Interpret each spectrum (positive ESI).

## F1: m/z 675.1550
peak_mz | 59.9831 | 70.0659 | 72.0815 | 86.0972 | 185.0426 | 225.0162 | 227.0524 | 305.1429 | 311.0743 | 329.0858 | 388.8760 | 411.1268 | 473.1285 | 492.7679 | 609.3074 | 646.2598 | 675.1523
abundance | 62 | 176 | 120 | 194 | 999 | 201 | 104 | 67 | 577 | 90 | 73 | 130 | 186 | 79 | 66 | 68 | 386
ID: Fragments with one fitting formula: 86.0972 C5H12N+, 72.0815 C4H10N+, 70.0659 C4H8N+. Elutes at 3.0 min.

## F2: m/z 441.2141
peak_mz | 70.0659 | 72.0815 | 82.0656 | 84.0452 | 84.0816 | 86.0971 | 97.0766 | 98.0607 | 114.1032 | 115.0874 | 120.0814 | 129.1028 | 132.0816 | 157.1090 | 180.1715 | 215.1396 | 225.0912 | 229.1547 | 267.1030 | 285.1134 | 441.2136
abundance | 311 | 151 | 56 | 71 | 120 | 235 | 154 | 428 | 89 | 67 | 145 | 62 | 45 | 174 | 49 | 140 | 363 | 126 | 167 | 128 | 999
assignment | C4H8N+ | C4H10N+ | C5H8N+ | C4H6NO+ | C5H10N+ | C5H12N+ | C5H9N2+ | C5H8NO+ | C5H12N3+ | C5H11N2O+ | C8H10N+ | C6H13N2O+ | C9H10N+ | C6H13N4O+ | - | C10H19N2O3+ | C15H13O2+ | C11H21N2O3+ | C17H15O3+ | C17H17O4+ | C23H29N4O5+ (precursor)
ID: Likely formula C23H28N4O5 ([M+H]+, ion C23H29N4O5+). Confidence 0.74. Elutes at 2.8 min.
Structure candidates for C23H28N4O5 [M+H]+, most likely first: 0.13 N=C(N)NCCCCNC(=O)C1c2cc(CCC(=O)O)ccc2OC1c1ccc(O)cc1 (in silico) | 0.03 N=C(N)NCCCCNC(=O)C1C(c2ccc(O)cc2)C(C(=O)O)C1c1ccc(O)cc1 (in silico) | 0.84 something else

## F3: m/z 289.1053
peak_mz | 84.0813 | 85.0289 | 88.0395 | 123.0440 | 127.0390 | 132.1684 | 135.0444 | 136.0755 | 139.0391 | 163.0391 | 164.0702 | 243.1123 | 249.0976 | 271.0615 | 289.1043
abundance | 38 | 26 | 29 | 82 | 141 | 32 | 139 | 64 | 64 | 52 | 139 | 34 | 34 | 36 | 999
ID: Fragments with one fitting formula: 88.0395 C3H6NO2+, 85.0289 C4H5O2+, 84.0813 C5H10N+. Elutes at 2.9 min.

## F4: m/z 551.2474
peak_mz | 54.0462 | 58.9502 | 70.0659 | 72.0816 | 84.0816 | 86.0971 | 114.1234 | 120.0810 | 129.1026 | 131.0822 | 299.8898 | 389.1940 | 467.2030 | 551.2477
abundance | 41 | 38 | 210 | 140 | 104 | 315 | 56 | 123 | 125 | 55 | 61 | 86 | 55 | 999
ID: Fragments with one fitting formula: 131.0822 C5H11N2O2+, 129.1026 C6H13N2O+, 120.0810 C8H10N+, 86.0971 C5H12N+, 84.0816 C5H10N+, 72.0816 C4H10N+, 70.0659 C4H8N+. Elutes at 2.8 min.

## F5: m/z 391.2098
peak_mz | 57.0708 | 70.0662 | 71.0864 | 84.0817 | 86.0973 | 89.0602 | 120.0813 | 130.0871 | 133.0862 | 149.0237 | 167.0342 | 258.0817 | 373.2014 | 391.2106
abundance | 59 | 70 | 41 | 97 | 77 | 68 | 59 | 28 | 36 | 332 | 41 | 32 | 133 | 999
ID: Mass differences fit H2O to 373.2014. Fragments with one fitting formula: 133.0862 C6H13O3+, 130.0871 C6H12NO2+, 120.0813 C8H10N+, 89.0602 C4H9O2+, 86.0973 C5H12N+, 84.0817 C5H10N+, 71.0864 C5H11+. Elutes at 2.9 min.

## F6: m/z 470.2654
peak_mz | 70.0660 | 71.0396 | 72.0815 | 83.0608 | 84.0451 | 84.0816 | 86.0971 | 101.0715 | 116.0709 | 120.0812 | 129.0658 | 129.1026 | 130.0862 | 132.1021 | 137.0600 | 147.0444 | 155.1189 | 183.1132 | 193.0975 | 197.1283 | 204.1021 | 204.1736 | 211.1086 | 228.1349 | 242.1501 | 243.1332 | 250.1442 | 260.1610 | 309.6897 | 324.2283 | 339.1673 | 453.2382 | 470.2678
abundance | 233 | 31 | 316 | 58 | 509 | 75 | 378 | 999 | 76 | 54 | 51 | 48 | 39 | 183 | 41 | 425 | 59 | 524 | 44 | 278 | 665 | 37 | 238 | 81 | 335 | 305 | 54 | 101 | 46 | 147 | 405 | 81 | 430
assignment | C4H8N+ | - | C4H10N+ | C4H7N2+ | C4H6NO+ | C5H10N+ | C5H12N+ | C4H9N2O+ | C5H10NO2+ | C8H10N+ | C5H9N2O2+ | C6H13N2O+ | - | C6H14NO2+ | C8H9O2+ | C9H7O2+ | C8H15N2O+ | C9H15N2O2+ | C10H13N2O2+ | C10H17N2O2+ | C12H14NO2+ | - | C10H15N2O3+ | C10H18N3O3+ | C11H20N3O3+ | - | C14H20NO3+ | C11H22N3O4+ | - | C17H30N3O3+ | - | C26H33N2O5+ | C26H36N3O5+ (precursor)
ID: Likely formula C26H35N3O5 ([M+H]+, ion C26H36N3O5+). A better scan would help confirm this. Confidence 0.86. Elutes at 2.7 min.

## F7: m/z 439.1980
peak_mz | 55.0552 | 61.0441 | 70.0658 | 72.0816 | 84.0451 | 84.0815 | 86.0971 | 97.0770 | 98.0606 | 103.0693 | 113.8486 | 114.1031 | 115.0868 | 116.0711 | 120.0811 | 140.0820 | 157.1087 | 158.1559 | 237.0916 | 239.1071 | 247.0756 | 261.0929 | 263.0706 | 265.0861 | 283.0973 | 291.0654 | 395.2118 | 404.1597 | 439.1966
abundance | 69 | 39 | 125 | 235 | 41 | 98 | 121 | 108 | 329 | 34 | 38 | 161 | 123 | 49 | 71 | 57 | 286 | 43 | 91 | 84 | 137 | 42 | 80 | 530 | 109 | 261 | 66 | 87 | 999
assignment | C4H7+ | - | C4H8N+ | C4H10N+ | C4H6NO+ | C5H10N+ | C5H12N+ | C5H9N2+ | C5H8NO+ | - | - | C5H12N3+ | C5H11N2O+ | C5H10NO2+ | C8H10N+ | C6H10N3O+ | C6H13N4O+ | - | C16H13O2+ | C16H15O2+ | C17H11O2+ | C18H13O2+ | C17H11O3+ | C17H13O3+ | C17H15O4+ | C18H11O4+ | - | - | C23H27N4O5+ (precursor)
ID: [M+H]+ of C23H26N4O5; a weak lead is NC(N)=NCCCCNC(=O)C1c2cc(C=CC(=O)O)ccc2OC1c1ccc(O)cc1 or something close to it. Confidence 0.50. Elutes at 2.9 min.
Structure candidates for C23H26N4O5 [M+H]+, most likely first: 0.38 NC(N)=NCCCCNC(=O)C1c2cc(C=CC(=O)O)ccc2OC1c1ccc(O)cc1 | 0.07 NC(N)=NCCCCNC(=O)C=Cc1ccc2c(c1)C(C(=O)O)C(c1ccc(O)cc1)O2 | 0.03 N=C(N)NCCCCNC(=O)C1C(=Cc2ccc(O)cc2)C(=O)OC1c1ccc(O)cc1 (in silico) | 0.52 something else

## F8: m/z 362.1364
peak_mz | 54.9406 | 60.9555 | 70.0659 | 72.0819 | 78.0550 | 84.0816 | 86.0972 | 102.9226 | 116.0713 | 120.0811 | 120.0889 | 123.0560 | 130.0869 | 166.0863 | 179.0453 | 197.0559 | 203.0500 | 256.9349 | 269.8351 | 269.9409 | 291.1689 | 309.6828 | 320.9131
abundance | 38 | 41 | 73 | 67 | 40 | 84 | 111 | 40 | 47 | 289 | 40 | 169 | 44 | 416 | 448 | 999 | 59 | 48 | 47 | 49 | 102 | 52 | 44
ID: Best ion formula, uncertain: C20H21NNaO4+. Another ion of the same compound would help confirm this. Elutes at 2.7 min.

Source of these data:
Organism or sample type: Homo sapiens
Instrument: Q Exactive
Material: feces
Treatment: anti-inflammatory diet
Time: visit T1
Extract: methanol-water (1:1)
Clinical group: rheumatoid arthritis
Method: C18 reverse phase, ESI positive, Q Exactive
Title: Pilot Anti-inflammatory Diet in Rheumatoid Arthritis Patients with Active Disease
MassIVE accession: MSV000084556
